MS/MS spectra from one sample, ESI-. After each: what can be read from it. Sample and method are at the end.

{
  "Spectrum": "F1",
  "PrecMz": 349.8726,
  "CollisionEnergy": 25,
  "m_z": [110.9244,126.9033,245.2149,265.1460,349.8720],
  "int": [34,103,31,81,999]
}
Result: Reads as inorganic or metal-containing ion. This scan alone may not settle the call. Retention time: 867 s.

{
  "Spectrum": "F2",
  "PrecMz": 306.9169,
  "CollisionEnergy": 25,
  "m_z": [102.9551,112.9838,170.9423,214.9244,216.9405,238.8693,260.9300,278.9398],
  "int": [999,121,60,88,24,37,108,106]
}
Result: Reads as inorganic or metal-containing ion. Retention time: 868 s.

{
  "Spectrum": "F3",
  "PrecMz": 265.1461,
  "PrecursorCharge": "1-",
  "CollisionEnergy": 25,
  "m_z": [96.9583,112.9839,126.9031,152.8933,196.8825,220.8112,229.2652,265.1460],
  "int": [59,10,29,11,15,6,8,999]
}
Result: Reads as inorganic or metal-containing ion. Retention time: 868 s.

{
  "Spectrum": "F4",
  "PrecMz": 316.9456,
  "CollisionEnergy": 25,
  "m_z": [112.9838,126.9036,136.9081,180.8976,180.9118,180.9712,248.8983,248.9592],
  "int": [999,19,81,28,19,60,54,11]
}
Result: Reads as inorganic or metal-containing ion. Retention time: 868 s.

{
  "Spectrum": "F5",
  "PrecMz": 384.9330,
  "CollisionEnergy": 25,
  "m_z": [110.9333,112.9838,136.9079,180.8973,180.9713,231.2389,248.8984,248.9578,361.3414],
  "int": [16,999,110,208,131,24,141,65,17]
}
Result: Reads as inorganic or metal-containing ion. Retention time: 868 s.

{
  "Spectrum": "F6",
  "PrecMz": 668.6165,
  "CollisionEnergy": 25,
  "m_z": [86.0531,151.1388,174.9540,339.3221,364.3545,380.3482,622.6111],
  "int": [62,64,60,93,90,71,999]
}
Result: Best ion formula, uncertain: C41H82NO5-. This scan alone may not settle the call. Retention time: 868 s.
Peak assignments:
- m/z 622.6111 C40H80NO3- loss of CH2O2

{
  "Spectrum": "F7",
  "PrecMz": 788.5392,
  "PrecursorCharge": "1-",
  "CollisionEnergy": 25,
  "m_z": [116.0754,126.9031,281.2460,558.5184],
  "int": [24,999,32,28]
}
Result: Best ion formula, uncertain: C42H79NO10P-. Some main peaks are unassigned, so the spectrum may be mixed. Retention time: 868 s.

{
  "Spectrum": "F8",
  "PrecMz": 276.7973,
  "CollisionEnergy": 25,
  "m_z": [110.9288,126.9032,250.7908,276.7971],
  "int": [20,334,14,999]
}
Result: Reads as inorganic or metal-containing ion. This scan alone may not settle the call. Retention time: 869 s.

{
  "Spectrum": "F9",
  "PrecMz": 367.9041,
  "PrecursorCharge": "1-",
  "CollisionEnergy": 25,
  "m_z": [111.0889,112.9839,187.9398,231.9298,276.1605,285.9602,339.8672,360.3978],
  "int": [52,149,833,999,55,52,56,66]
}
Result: Reads as inorganic or metal-containing ion. Retention time: 869 s.

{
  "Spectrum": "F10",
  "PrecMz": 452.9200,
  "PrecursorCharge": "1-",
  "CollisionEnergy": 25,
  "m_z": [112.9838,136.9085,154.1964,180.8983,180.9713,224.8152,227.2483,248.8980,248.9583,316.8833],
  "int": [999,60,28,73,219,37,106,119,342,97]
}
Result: Reads as inorganic or metal-containing ion. Retention time: 869 s.

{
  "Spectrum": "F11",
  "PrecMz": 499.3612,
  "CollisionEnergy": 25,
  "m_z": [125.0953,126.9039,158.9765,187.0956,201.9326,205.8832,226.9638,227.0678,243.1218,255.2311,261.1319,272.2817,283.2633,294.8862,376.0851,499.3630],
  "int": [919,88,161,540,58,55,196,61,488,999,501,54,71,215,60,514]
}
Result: Candidate ion formulas, none certain: C22H52N4O6P-, score 0.26. Retention time: 869 s.

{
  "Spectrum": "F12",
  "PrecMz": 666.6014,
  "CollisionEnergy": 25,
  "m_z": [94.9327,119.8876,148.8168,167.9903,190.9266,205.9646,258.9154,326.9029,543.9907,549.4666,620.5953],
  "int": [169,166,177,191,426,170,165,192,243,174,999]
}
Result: Best ion formula, uncertain: C41H80NO5-. Some main peaks are unassigned, so the spectrum may be mixed. Retention time: 870 s.

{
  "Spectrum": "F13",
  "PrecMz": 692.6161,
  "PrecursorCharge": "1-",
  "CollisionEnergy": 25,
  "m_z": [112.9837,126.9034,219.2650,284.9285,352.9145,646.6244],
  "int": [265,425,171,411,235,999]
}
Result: The ion is C43H82NO5-. This scan alone may not settle the call. Some main peaks are unassigned, so the spectrum may be mixed. Retention time: 870 s.

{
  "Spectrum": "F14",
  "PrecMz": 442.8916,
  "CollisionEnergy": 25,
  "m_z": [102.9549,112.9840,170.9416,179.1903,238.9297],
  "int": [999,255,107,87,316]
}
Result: Reads as inorganic or metal-containing ion. Retention time: 870 s.

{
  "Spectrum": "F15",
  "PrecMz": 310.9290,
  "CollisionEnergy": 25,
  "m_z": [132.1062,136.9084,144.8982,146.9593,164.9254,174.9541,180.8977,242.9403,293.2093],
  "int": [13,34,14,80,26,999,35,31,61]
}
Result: Reads as inorganic or metal-containing ion. Retention time: 871 s.

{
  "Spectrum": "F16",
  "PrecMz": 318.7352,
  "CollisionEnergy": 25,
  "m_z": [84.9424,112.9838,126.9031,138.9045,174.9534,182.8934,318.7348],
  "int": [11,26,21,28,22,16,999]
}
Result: Reads as inorganic or metal-containing ion. Retention time: 871 s.

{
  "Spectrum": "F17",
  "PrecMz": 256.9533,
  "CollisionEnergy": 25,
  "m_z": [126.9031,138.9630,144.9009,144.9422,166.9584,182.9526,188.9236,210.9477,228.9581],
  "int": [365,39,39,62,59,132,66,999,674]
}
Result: Reads as inorganic or metal-containing ion. Retention time: 872 s.

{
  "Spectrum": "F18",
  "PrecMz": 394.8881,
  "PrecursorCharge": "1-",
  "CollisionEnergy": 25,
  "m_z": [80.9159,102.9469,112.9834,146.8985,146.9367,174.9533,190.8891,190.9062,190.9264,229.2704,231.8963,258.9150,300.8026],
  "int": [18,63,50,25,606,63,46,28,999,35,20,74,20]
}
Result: Reads as inorganic or metal-containing ion. Retention time: 872 s.

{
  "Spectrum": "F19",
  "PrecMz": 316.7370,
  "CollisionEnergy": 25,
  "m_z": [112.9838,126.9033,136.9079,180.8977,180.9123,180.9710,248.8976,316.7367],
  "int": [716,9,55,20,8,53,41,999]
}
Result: Reads as inorganic or metal-containing ion. The spectrum may be mixed. Retention time: 872 s.

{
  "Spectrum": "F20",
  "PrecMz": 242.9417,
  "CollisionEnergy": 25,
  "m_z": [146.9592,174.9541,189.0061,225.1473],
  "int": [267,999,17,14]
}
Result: Reads as inorganic or metal-containing ion. This scan alone may not settle the call. Retention time: 872 s.

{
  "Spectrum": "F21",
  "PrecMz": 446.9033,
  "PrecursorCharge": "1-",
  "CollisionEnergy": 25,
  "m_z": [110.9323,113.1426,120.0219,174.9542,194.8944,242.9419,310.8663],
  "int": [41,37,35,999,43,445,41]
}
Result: Reads as inorganic or metal-containing ion. Retention time: 872 s.

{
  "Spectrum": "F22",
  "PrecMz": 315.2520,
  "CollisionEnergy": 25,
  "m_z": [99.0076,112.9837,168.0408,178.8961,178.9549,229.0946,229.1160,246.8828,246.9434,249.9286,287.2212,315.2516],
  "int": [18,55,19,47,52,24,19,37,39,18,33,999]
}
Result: Best ion formula, uncertain: C18H35O4-. Another ion of the same compound would help confirm this. Retention time: 873 s.

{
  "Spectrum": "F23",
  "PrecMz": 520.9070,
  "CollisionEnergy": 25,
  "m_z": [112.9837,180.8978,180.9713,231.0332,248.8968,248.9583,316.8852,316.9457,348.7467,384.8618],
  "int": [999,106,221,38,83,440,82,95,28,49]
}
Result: Reads as inorganic or metal-containing ion. Retention time: 873 s.

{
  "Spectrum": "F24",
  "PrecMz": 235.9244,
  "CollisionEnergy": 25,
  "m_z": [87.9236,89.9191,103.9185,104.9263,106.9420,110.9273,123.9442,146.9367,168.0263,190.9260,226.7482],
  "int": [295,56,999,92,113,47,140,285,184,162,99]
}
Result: Reads as inorganic or metal-containing ion. Retention time: 873 s.

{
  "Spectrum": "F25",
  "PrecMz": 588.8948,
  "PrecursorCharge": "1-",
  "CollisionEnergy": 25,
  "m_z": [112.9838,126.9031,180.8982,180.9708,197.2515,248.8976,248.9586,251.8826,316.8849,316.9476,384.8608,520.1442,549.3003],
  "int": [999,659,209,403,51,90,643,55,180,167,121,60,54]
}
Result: Reads as inorganic or metal-containing ion. Retention time: 874 s.

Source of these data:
MS platform: Thermo Q Exactive Plus Orbitrap
Preparation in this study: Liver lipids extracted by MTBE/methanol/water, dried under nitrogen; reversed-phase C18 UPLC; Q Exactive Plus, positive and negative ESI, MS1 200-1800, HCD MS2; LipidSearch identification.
Run type: pooled QC
Method: negative mode, reversed phase C18
This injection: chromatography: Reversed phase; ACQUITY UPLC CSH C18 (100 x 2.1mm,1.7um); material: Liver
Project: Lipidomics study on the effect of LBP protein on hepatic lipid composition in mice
